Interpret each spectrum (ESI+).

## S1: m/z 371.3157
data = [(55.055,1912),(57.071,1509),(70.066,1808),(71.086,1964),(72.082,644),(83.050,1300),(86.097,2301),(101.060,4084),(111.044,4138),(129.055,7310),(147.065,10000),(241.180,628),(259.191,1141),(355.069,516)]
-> No annotation. RT = 2.3 min

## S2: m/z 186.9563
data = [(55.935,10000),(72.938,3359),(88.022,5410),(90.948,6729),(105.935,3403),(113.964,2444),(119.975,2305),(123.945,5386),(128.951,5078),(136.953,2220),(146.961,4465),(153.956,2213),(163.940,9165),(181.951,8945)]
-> Reads as inorganic or metal-containing ion. Estimated probability 0.80. RT = 2.4 min

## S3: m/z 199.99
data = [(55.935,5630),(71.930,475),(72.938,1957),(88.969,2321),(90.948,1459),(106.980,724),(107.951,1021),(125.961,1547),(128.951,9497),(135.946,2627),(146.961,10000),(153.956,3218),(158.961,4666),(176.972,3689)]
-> Reads as inorganic or metal-containing ion. Estimated probability 0.80. RT = 2.8 min

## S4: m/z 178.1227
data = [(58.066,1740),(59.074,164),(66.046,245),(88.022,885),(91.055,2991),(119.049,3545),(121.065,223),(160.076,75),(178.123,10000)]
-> No annotation. RT = 2.3 min

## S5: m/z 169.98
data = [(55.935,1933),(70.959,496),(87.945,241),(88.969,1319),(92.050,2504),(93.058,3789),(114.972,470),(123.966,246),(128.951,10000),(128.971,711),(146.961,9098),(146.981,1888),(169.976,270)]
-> Reads as inorganic or metal-containing ion. Estimated probability 0.80. RT = 2.5 min

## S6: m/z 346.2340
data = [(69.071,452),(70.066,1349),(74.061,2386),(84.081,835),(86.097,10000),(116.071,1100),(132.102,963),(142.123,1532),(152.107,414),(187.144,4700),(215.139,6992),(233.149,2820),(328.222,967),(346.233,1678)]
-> Unassigned. RT = 2.2 min

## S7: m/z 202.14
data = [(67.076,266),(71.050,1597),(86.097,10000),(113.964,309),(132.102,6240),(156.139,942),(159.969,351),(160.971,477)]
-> Not annotated. RT = 2.6 min

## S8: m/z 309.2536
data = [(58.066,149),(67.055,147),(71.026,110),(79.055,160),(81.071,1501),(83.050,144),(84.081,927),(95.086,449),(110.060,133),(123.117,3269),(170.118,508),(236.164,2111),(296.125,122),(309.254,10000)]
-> Unknown. RT = 2.8 min

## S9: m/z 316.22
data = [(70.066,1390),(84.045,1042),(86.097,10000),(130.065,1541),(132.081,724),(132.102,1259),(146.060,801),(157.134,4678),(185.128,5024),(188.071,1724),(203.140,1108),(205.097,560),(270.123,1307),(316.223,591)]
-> Unknown. RT = 2.1 min

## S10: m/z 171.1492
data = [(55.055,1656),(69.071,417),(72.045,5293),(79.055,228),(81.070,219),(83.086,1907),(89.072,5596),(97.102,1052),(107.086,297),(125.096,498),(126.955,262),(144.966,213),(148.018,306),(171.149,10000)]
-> No confident match or formula. RT = 2.4 min

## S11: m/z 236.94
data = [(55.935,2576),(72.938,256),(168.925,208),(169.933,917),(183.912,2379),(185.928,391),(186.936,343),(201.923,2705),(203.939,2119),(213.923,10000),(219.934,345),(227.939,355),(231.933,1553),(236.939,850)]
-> Reads as inorganic or metal-containing ion. Estimated probability 0.80. RT = 2.6 min

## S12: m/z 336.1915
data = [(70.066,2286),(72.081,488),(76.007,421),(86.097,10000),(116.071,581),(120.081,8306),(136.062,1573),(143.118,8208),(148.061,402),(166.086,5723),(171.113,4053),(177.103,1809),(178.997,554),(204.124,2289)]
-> Unassigned. RT = 2.3 min

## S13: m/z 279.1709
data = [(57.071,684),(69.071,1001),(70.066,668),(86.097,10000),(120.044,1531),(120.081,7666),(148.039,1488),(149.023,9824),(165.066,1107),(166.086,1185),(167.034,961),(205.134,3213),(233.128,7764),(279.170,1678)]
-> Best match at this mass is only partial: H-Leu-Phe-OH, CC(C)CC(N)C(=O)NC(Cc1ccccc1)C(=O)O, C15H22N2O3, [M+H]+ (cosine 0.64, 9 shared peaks). RT = 2.3 min

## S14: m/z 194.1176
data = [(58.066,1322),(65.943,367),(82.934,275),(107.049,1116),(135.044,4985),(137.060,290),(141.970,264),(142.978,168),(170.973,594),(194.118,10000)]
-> No confident match or formula. RT = 2.6 min

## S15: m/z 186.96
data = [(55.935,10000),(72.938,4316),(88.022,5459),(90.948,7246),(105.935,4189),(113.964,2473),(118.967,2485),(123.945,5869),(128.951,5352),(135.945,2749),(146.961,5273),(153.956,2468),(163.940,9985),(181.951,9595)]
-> Reads as inorganic or metal-containing ion. Estimated probability 0.80. RT = 2.3 min

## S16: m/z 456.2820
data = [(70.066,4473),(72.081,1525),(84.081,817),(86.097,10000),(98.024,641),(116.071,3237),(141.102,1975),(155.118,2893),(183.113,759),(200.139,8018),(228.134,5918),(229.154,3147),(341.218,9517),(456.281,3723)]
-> No annotation. RT = 2.3 min

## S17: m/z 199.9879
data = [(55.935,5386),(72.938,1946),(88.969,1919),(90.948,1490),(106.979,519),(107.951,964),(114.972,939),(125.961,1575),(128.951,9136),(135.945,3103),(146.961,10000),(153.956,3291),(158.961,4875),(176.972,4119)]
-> Reads as inorganic or metal-containing ion. Estimated probability 0.80. RT = 2.5 min

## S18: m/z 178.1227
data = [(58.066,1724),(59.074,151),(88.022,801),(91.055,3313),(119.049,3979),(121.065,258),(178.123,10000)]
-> Unassigned. RT = 2.7 min

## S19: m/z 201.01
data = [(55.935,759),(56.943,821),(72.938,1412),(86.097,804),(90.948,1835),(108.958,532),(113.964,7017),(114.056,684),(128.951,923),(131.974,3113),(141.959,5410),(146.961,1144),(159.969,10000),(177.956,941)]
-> Reads as inorganic or metal-containing ion. Estimated probability 0.80. RT = 2.4 min

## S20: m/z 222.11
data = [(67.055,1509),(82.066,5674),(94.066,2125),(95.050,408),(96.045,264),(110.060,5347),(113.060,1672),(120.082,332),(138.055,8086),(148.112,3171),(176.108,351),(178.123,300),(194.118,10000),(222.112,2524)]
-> No confident match or formula. RT = 2.7 min

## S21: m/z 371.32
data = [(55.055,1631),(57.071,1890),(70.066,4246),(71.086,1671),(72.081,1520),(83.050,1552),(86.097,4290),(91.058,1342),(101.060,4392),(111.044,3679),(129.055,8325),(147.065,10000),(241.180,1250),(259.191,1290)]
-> Unknown. RT = 2.2 min

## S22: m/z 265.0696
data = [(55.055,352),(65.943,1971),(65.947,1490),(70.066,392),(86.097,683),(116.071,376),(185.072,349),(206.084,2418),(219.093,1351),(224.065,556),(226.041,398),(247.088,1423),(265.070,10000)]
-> Unknown. RT = 2.4 min

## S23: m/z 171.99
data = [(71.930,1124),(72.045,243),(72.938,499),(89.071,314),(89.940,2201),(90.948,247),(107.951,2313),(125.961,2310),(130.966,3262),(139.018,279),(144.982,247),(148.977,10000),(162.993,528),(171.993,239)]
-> Reads as inorganic or metal-containing ion. Estimated probability 0.80. RT = 2.4 min

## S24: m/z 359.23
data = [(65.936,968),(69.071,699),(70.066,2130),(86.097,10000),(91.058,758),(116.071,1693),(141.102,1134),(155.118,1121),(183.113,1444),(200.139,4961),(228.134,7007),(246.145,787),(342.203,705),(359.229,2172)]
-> No annotation. RT = 2.1 min

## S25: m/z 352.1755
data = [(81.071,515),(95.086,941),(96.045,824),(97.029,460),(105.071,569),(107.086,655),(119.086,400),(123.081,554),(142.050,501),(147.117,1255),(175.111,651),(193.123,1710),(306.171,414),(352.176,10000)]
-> No annotation. RT = 2.9 min

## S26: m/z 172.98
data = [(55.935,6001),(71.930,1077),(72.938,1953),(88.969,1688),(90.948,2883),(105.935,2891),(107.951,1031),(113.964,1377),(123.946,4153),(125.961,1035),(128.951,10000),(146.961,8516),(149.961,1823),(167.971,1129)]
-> Reads as inorganic or metal-containing ion. Estimated probability 0.80. RT = 2.2 min

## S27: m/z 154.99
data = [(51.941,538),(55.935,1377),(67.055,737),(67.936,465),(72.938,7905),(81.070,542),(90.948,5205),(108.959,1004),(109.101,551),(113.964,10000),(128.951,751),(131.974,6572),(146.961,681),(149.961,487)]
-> Reads as inorganic or metal-containing ion. Estimated probability 0.80. RT = 2.3 min

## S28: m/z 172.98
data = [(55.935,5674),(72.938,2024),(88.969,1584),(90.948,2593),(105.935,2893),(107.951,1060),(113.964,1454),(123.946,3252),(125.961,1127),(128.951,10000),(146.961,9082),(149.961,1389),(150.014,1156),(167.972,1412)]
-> Reads as inorganic or metal-containing ion. Estimated probability 0.80. RT = 2.9 min

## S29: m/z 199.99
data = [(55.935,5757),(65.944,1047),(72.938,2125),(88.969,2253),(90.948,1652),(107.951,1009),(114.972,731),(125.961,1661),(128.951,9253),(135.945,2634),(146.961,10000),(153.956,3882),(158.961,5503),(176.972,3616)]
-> Reads as inorganic or metal-containing ion. Estimated probability 0.80. RT = 2.5 min

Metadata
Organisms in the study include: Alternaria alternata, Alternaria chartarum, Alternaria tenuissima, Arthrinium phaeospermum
Instrument: Q Exactive Plus
Preparation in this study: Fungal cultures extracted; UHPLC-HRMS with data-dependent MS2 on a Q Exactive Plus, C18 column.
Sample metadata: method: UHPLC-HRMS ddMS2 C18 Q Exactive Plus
Dataset: environmental fungi dataset 01
Tags: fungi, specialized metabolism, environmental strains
